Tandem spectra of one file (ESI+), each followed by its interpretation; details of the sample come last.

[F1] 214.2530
214.2528 <100%> <C14H32N+ precursor>
204.9325 <1%>
198.2202 <1%>
194.9490 <1%>
176.9380 <3%>
158.9275 <1%>
155.0702 <1%>
130.1591 <2%> <C8H20N+ loss of C6H12>
117.1471 <2%>
116.1436 <26%> <C7H18N+ loss of C7H14>
111.0444 <1%>
102.9706 <1%>
99.0810 <1%>
84.9604 <3%>
Annotation: Ion formula C14H32N+; adduct and structure open. Likely class: Organonitrogen compounds. This scan alone may not settle the call. Observed at 258 s.

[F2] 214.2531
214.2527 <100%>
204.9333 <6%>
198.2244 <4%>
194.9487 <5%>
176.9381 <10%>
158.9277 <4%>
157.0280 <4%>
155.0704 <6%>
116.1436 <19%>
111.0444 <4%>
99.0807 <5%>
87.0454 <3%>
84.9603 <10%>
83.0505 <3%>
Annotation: Tentative composition C14H32N+. This scan alone may not settle the call. Observed at 264 s.

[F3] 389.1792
389.1807 <13%> <C18H29O9+ precursor>
217.1070 <6%> <C10H17O5+>
173.0809 <13%> <C8H13O4+>
167.0338 <12%> <C8H7O4+>
156.0736 <4%>
155.0702 <38%> <C8H11O3+>
149.0233 <100%> <C8H5O3+>
111.0444 <5%> <C6H7O2+>
83.0497 <3%>
Annotation: [M+H]+ of C18H28O9; best candidate, uncertain: 1,4,7,14,17-pentaoxacyclotricosane-8,13,18,23-tetrone, O=C1CCCCC(=O)OCCOC(=O)CCCCC(=O)OCCOCCO1. Observed at 260 s.
Candidates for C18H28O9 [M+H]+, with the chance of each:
  1,4,7,14,17-pentaoxacyclotricosane-8,13,18,23-tetrone, O=C1CCCCC(=O)OCCOC(=O)CCCCC(=O)OCCOCCO1 (62%)
  none of these (38%)

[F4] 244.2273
244.2269 <100%> <C14H30NO2+ precursor>
199.2251 <13%>
198.2216 <76%> <C13H28N+ loss of CH2O2>
158.1175 <16%> <C8H16NO2+ loss of C6H14>
155.0703 <9%>
128.1434 <15%> <C8H18N+>
116.1446 <2%>
115.0964 <4%>
114.1293 <7%> <C7H16N+>
114.0916 <71%> <C6H12NO+>
83.0862 <12%> <C6H11+>
Annotation: C14H30NO2+; most likely C14H29NO2 as [M+H]+. No structure assigned. Likely class: Carboxylic acids and derivatives. This scan alone may not settle the call. Observed at 234 s.

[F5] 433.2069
433.2065 <29%> <C20H33O10+ precursor>
389.1803 <8%> <C18H29O9+ loss of C2H4O>
345.1543 <2%>
261.1330 <2%>
217.1069 <14%> <C10H17O5+>
174.0842 <2%>
173.0807 <21%> <C8H13O4+>
156.0736 <10%>
155.0702 <100%> <C8H11O3+>
129.0547 <5%> <C6H9O3+>
127.0754 <5%> <C7H11O2+>
113.0599 <3%>
111.0443 <15%> <C6H7O2+>
83.0497 <7%> <C5H7O+>
Annotation: [M+H]+ of C20H32O10; best candidate, uncertain: 1,4,7,14,17,20-hexaoxacyclohexacosane-8,13,21,26-tetrone, O=C1CCCCC(=O)OCCOCCOC(=O)CCCCC(=O)OCCOCCO1. Likely class: Carboxylic acids and derivatives. Observed at 254 s.
Candidates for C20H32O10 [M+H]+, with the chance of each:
  1,4,7,14,17,20-hexaoxacyclohexacosane-8,13,21,26-tetrone, O=C1CCCCC(=O)OCCOCCOC(=O)CCCCC(=O)OCCOCCO1 (67%)
  none of these (33%)

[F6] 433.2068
433.2066 <33%> <C20H33O10+ precursor>
390.1837 <2%>
389.1803 <8%> <C18H29O9+ loss of C2H4O>
261.1331 <2%>
217.1069 <14%> <C10H17O5+>
173.0808 <21%> <C8H13O4+>
156.0736 <10%>
155.0702 <100%> <C8H11O3+>
129.0547 <5%> <C6H9O3+>
127.0755 <5%> <C7H11O2+>
113.0599 <2%>
111.0443 <14%> <C6H7O2+>
101.0600 <2%>
83.0497 <8%> <C5H7O+>
Annotation: [M+H]+ of C20H32O10; best candidate, uncertain: 1,4,7,14,17,20-hexaoxacyclohexacosane-8,13,21,26-tetrone, O=C1CCCCC(=O)OCCOCCOC(=O)CCCCC(=O)OCCOCCO1. Likely class: Carboxylic acids and derivatives. Observed at 265 s.
Candidates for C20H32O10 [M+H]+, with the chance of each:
  1,4,7,14,17,20-hexaoxacyclohexacosane-8,13,21,26-tetrone, O=C1CCCCC(=O)OCCOCCOC(=O)CCCCC(=O)OCCOCCO1 (67%)
  none of these (33%)

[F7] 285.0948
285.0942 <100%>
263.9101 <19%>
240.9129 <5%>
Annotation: Ion formula C11H18NaO7+; adduct and structure open. This ion alone may not settle the call. Observed at 236 s.

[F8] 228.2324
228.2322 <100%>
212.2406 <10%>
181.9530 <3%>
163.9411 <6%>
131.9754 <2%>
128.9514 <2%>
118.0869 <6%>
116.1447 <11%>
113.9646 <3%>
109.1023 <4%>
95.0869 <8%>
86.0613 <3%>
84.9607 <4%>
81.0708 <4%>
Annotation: Tentative composition C14H30NO+. This scan alone may not settle the call. Observed at 237 s.

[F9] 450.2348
435.2212 <4%>
434.2102 <22%>
433.2067 <76%> <C20H33O10+ loss of NH3>
433.1496 <3%>
389.1800 <11%> <C18H29O9+ loss of C2H7NO>
218.1135 <4%>
217.1072 <18%> <C10H17O5+>
173.0808 <20%> <C8H13O4+>
156.0736 <11%>
155.0702 <100%> <C8H11O3+>
129.0562 <4%>
127.0770 <5%> <C7H11O2+>
111.0444 <12%> <C6H7O2+>
83.0506 <5%> <C5H7O+>
Annotation: Likely 1,4,7,14,17,20-hexaoxacyclohexacosane-8,13,21,26-tetrone, O=C1CCCCC(=O)OCCOCCOC(=O)CCCCC(=O)OCCOCCO1 (C20H32O10, [M+NH4]+). Likely class: Carboxylic acids and derivatives. Observed at 257 s.
Candidates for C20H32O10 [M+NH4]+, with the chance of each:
  1,4,7,14,17,20-hexaoxacyclohexacosane-8,13,21,26-tetrone, O=C1CCCCC(=O)OCCOCCOC(=O)CCCCC(=O)OCCOCCO1 (74%)
  none of these (26%)

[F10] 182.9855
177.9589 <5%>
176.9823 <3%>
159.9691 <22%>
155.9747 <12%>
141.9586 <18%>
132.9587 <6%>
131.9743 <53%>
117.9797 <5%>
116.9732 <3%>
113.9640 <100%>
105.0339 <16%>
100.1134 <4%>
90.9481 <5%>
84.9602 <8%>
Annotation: Likely inorganic or metal-containing ion. Observed at 235 s.

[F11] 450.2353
434.2094 <24%>
433.2065 <84%> <C20H33O10+ loss of NH3>
433.1504 <3%>
390.1891 <3%>
389.1810 <9%> <C18H29O9+ loss of C2H7NO>
261.1356 <3%>
217.1071 <16%> <C10H17O5+>
173.0833 <21%> <C8H13O4+>
156.0757 <10%>
155.0701 <100%> <C8H11O3+>
129.0562 <4%>
127.0766 <3%>
111.0443 <12%> <C6H7O2+>
83.0505 <4%> <C5H7O+>
Annotation: Likely 1,4,7,14,17,20-hexaoxacyclohexacosane-8,13,21,26-tetrone, O=C1CCCCC(=O)OCCOCCOC(=O)CCCCC(=O)OCCOCCO1 (C20H32O10, [M+NH4]+). Likely class: Carboxylic acids and derivatives. Observed at 240 s.
Candidates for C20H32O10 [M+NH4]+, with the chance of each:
  1,4,7,14,17,20-hexaoxacyclohexacosane-8,13,21,26-tetrone, O=C1CCCCC(=O)OCCOCCOC(=O)CCCCC(=O)OCCOCCO1 (74%)
  none of these (26%)

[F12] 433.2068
433.2066 <33%> <C20H33O10+ precursor>
390.1835 <3%>
389.1803 <8%> <C18H29O9+ loss of C2H4O>
217.1069 <16%> <C10H17O5+>
199.0962 <2%>
174.0843 <2%>
173.0808 <22%> <C8H13O4+>
156.0735 <10%>
155.0702 <100%> <C8H11O3+>
129.0546 <5%> <C6H9O3+>
127.0754 <5%> <C7H11O2+>
113.0599 <2%>
111.0443 <14%> <C6H7O2+>
83.0497 <7%> <C5H7O+>
Annotation: [M+H]+ of C20H32O10; best candidate, uncertain: 1,4,7,14,17,20-hexaoxacyclohexacosane-8,13,21,26-tetrone, O=C1CCCCC(=O)OCCOCCOC(=O)CCCCC(=O)OCCOCCO1. Likely class: Carboxylic acids and derivatives. Observed at 260 s.
Candidates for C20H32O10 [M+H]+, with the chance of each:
  1,4,7,14,17,20-hexaoxacyclohexacosane-8,13,21,26-tetrone, O=C1CCCCC(=O)OCCOCCOC(=O)CCCCC(=O)OCCOCCO1 (67%)
  none of these (33%)

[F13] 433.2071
433.2065 <32%> <C20H33O10+ precursor>
389.1801 <8%> <C18H29O9+ loss of C2H4O>
345.1546 <2%>
261.1327 <2%>
218.1102 <2%>
217.1068 <15%> <C10H17O5+>
173.0807 <20%> <C8H13O4+>
156.0735 <11%>
155.0701 <100%> <C8H11O3+>
129.0547 <4%> <C6H9O3+>
127.0754 <5%> <C7H11O2+>
113.0599 <2%>
111.0443 <15%> <C6H7O2+>
83.0497 <7%> <C5H7O+>
Annotation: [M+H]+ of C20H32O10; best candidate, uncertain: 1,4,7,14,17,20-hexaoxacyclohexacosane-8,13,21,26-tetrone, O=C1CCCCC(=O)OCCOCCOC(=O)CCCCC(=O)OCCOCCO1. Likely class: Carboxylic acids and derivatives. Observed at 239 s.
Candidates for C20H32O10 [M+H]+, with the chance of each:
  1,4,7,14,17,20-hexaoxacyclohexacosane-8,13,21,26-tetrone, O=C1CCCCC(=O)OCCOCCOC(=O)CCCCC(=O)OCCOCCO1 (67%)
  none of these (33%)

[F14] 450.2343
435.2203 <4%>
434.2094 <30%>
433.2063 <99%> <C20H33O10+ loss of NH3>
433.1498 <4%>
390.1916 <3%>
389.1794 <12%> <C18H29O9+ loss of C2H7NO>
217.1073 <15%> <C10H17O5+>
173.0808 <24%> <C8H13O4+>
156.0736 <9%>
155.0702 <100%> <C8H11O3+>
129.0562 <4%> <C6H9O3+>
127.0768 <4%>
111.0442 <11%> <C6H7O2+>
83.0504 <5%> <C5H7O+>
Annotation: Likely 1,4,7,14,17,20-hexaoxacyclohexacosane-8,13,21,26-tetrone, O=C1CCCCC(=O)OCCOCCOC(=O)CCCCC(=O)OCCOCCO1 (C20H32O10, [M+NH4]+). Likely class: Carboxylic acids and derivatives. Observed at 252 s.
Candidates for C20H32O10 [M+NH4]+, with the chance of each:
  1,4,7,14,17,20-hexaoxacyclohexacosane-8,13,21,26-tetrone, O=C1CCCCC(=O)OCCOCCOC(=O)CCCCC(=O)OCCOCCO1 (74%)
  none of these (26%)

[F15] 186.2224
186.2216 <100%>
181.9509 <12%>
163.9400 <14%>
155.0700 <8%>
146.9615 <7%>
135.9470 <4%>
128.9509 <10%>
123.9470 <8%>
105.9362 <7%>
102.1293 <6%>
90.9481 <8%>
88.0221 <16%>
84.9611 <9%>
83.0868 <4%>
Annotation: Tentative composition C12H28N+. Possibly formed in the source. Observed at 267 s.

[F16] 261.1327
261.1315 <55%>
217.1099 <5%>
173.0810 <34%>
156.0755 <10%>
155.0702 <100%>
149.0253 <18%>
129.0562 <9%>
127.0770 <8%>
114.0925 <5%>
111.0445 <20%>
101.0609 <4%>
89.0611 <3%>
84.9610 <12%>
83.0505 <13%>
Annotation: Likely magnesium adduct ion: MgC12H19N3O2+. Observed at 258 s.

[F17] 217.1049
217.1064 <79%> <C10H17O5+ precursor>
199.0964 <10%> <C10H15O4+ loss of H2O>
194.9443 <5%>
174.0869 <7%>
173.0807 <70%> <C8H13O4+ loss of C2H4O>
156.0737 <11%>
155.0701 <100%> <C8H11O3+ loss of C2H6O2>
129.0547 <20%> <C6H9O3+ loss of C4H8O2>
127.0770 <5%> <C7H11O2+ loss of C3H6O3>
111.0443 <52%> <C6H7O2+>
101.0601 <11%> <C5H9O2+>
89.0602 <8%> <C4H9O2+>
87.0454 <4%> <C4H7O2+>
83.0497 <18%> <C5H7O+>
Annotation: [M+H]+ of C10H16O5; best candidate, uncertain: Lactone G (AA-DEG), O=C1CCCCC(=O)OCCOCCO1. Observed at 247 s.
Candidates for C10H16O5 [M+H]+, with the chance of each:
  Lactone G (AA-DEG), O=C1CCCCC(=O)OCCOCCO1 (63%)
  none of these (37%)

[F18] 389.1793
389.1805 <12%> <C18H29O9+ precursor>
217.1069 <6%> <C10H17O5+>
173.0808 <10%> <C8H13O4+>
167.0340 <11%> <C8H7O4+>
156.0736 <3%>
155.0702 <33%> <C8H11O3+>
149.0233 <100%> <C8H5O3+>
129.0562 <2%>
111.0456 <5%> <C6H7O2+>
83.0498 <2%>
Annotation: [M+H]+ of C18H28O9; best candidate, uncertain: 1,4,7,14,17-pentaoxacyclotricosane-8,13,18,23-tetrone, O=C1CCCCC(=O)OCCOC(=O)CCCCC(=O)OCCOCCO1. Observed at 266 s.
Candidates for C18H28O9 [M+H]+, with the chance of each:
  1,4,7,14,17-pentaoxacyclotricosane-8,13,18,23-tetrone, O=C1CCCCC(=O)OCCOC(=O)CCCCC(=O)OCCOCCO1 (62%)
  none of these (38%)

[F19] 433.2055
433.2065 <27%> <C20H33O10+ precursor>
389.1802 <7%> <C18H29O9+ loss of C2H4O>
261.1330 <2%>
217.1068 <14%> <C10H17O5+>
200.2371 <17%>
173.0807 <21%> <C8H13O4+>
156.0735 <10%>
155.0701 <100%> <C8H11O3+>
129.0547 <5%> <C6H9O3+>
127.0754 <5%> <C7H11O2+>
113.0599 <2%>
111.0443 <16%> <C6H7O2+>
101.0600 <2%>
83.0497 <7%> <C5H7O+>
Annotation: [M+H]+ of C20H32O10; best candidate, uncertain: 1,4,7,14,17,20-hexaoxacyclohexacosane-8,13,21,26-tetrone, O=C1CCCCC(=O)OCCOCCOC(=O)CCCCC(=O)OCCOCCO1. Likely class: Carboxylic acids and derivatives. Observed at 244 s.
Candidates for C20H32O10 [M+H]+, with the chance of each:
  1,4,7,14,17,20-hexaoxacyclohexacosane-8,13,21,26-tetrone, O=C1CCCCC(=O)OCCOCCOC(=O)CCCCC(=O)OCCOCCO1 (67%)
  none of these (33%)

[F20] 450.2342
435.2206 <4%>
434.2105 <23%>
433.2066 <80%> <C20H33O10+ loss of NH3>
433.1504 <3%>
389.1806 <12%> <C18H29O9+ loss of C2H7NO>
217.1070 <16%> <C10H17O5+>
199.0988 <3%>
173.0808 <21%> <C8H13O4+>
156.0737 <11%>
155.0702 <100%> <C8H11O3+>
129.0563 <3%>
127.0768 <4%>
111.0444 <11%> <C6H7O2+>
83.0505 <4%> <C5H7O+>
Annotation: Likely 1,4,7,14,17,20-hexaoxacyclohexacosane-8,13,21,26-tetrone, O=C1CCCCC(=O)OCCOCCOC(=O)CCCCC(=O)OCCOCCO1 (C20H32O10, [M+NH4]+). Likely class: Carboxylic acids and derivatives. Observed at 268 s.
Candidates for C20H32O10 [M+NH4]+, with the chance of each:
  1,4,7,14,17,20-hexaoxacyclohexacosane-8,13,21,26-tetrone, O=C1CCCCC(=O)OCCOCCOC(=O)CCCCC(=O)OCCOCCO1 (74%)
  none of these (26%)

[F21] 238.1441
238.1436 <78%> <C13H20NO3+ precursor>
234.9655 <2%>
214.9261 <2%>
179.1288 <11%>
178.1226 <100%> <C11H16NO+ loss of C2H4O2>
137.0982 <7%> <C9H13O+>
133.0876 <7%>
109.0661 <3%>
95.0867 <2%>
89.0603 <19%>
84.9609 <3%>
Annotation: C13H20NO3+; most likely C13H19NO3 as [M+H]+. No structure assigned. Observed at 262 s.

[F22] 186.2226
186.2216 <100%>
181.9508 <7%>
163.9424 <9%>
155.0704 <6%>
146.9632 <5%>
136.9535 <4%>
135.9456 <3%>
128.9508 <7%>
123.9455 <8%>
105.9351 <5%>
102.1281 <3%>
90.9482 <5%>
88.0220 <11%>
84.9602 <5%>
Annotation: Tentative composition C12H28N+. Possibly formed in the source. Observed at 251 s.

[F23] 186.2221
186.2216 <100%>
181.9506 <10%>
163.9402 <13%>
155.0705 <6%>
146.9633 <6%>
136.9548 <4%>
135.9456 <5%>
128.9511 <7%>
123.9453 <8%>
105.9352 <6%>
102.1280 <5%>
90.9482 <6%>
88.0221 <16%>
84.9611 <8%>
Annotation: Tentative composition C12H28N+. Possibly formed in the source. Observed at 261 s.

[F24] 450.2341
434.2098 <26%>
433.2066 <80%> <C20H33O10+ loss of NH3>
433.1492 <3%>
389.1798 <11%> <C18H29O9+ loss of C2H7NO>
261.1368 <3%>
218.1141 <3%>
217.1071 <16%> <C10H17O5+>
173.0808 <23%> <C8H13O4+>
156.0737 <11%>
155.0702 <100%> <C8H11O3+>
127.0763 <2%>
111.0443 <13%> <C6H7O2+>
83.0498 <6%> <C5H7O+>
Annotation: Likely 1,4,7,14,17,20-hexaoxacyclohexacosane-8,13,21,26-tetrone, O=C1CCCCC(=O)OCCOCCOC(=O)CCCCC(=O)OCCOCCO1 (C20H32O10, [M+NH4]+). Likely class: Carboxylic acids and derivatives. Observed at 235 s.
Candidates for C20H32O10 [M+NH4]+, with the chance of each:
  1,4,7,14,17,20-hexaoxacyclohexacosane-8,13,21,26-tetrone, O=C1CCCCC(=O)OCCOCCOC(=O)CCCCC(=O)OCCOCCO1 (74%)
  none of these (26%)

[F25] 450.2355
435.2180 <3%>
434.2095 <22%>
433.2065 <74%> <C20H33O10+ loss of NH3>
433.1500 <3%>
389.1808 <11%> <C18H29O9+ loss of C2H7NO>
218.1138 <3%>
217.1072 <15%> <C10H17O5+>
173.0808 <21%> <C8H13O4+>
156.0759 <9%>
155.0702 <100%> <C8H11O3+>
129.0564 <4%> <C6H9O3+>
127.0771 <3%>
111.0456 <12%> <C6H7O2+>
83.0496 <6%> <C5H7O+>
Annotation: Likely 1,4,7,14,17,20-hexaoxacyclohexacosane-8,13,21,26-tetrone, O=C1CCCCC(=O)OCCOCCOC(=O)CCCCC(=O)OCCOCCO1 (C20H32O10, [M+NH4]+). Likely class: Carboxylic acids and derivatives. Observed at 247 s.
Candidates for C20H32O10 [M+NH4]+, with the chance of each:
  1,4,7,14,17,20-hexaoxacyclohexacosane-8,13,21,26-tetrone, O=C1CCCCC(=O)OCCOCCOC(=O)CCCCC(=O)OCCOCCO1 (74%)
  none of these (26%)

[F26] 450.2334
434.2098 <25%>
433.2067 <81%> <C20H33O10+ loss of NH3>
390.1896 <3%>
389.1794 <11%> <C18H29O9+ loss of C2H7NO>
218.1136 <3%>
217.1102 <16%>
199.0981 <2%>
173.0808 <22%> <C8H13O4+>
156.0737 <9%>
155.0702 <100%> <C8H11O3+>
129.0563 <4%>
127.0769 <3%>
111.0456 <13%> <C6H7O2+>
83.0504 <4%>
Annotation: Likely 1,4,7,14,17,20-hexaoxacyclohexacosane-8,13,21,26-tetrone, O=C1CCCCC(=O)OCCOCCOC(=O)CCCCC(=O)OCCOCCO1 (C20H32O10, [M+NH4]+). Likely class: Carboxylic acids and derivatives. Observed at 262 s.
Candidates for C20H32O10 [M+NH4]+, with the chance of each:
  1,4,7,14,17,20-hexaoxacyclohexacosane-8,13,21,26-tetrone, O=C1CCCCC(=O)OCCOCCOC(=O)CCCCC(=O)OCCOCCO1 (74%)
  none of these (26%)

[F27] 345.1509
345.1519 <100%> <C14H26NaO8+ precursor>
250.9437 <7%>
232.9315 <4%>
217.1102 <4%> <C10H17O5+>
173.0832 <9%> <C8H13O4+>
169.1254 <2%>
155.0726 <12%> <C8H11O3+>
104.0215 <2%>
84.9606 <2%>
80.9491 <4%>
Annotation: [M+Na]+ of C14H26O8; best candidate, uncertain: bis[2-(2-hydroxyethoxy)ethyl] hexanedioate, O=C(CCCCC(=O)OCCOCCO)OCCOCCO. Likely class: Fatty Acyls. This ion alone may not settle the call. Observed at 268 s.

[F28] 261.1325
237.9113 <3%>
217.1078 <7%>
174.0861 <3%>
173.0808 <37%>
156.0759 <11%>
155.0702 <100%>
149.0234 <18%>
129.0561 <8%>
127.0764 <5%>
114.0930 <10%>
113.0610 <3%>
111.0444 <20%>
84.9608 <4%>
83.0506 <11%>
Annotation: Likely magnesium adduct ion: MgC12H19N3O2+. Observed at 236 s.

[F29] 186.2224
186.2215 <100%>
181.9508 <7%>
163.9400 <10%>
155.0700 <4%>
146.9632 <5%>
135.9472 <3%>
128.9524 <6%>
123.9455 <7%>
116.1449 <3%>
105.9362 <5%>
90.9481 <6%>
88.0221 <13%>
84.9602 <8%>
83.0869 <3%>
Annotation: Tentative composition C12H28N+. Possibly formed in the source. Observed at 256 s.

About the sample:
Organism or sample type: Homo sapiens
Acquired on: Q Exactive
Study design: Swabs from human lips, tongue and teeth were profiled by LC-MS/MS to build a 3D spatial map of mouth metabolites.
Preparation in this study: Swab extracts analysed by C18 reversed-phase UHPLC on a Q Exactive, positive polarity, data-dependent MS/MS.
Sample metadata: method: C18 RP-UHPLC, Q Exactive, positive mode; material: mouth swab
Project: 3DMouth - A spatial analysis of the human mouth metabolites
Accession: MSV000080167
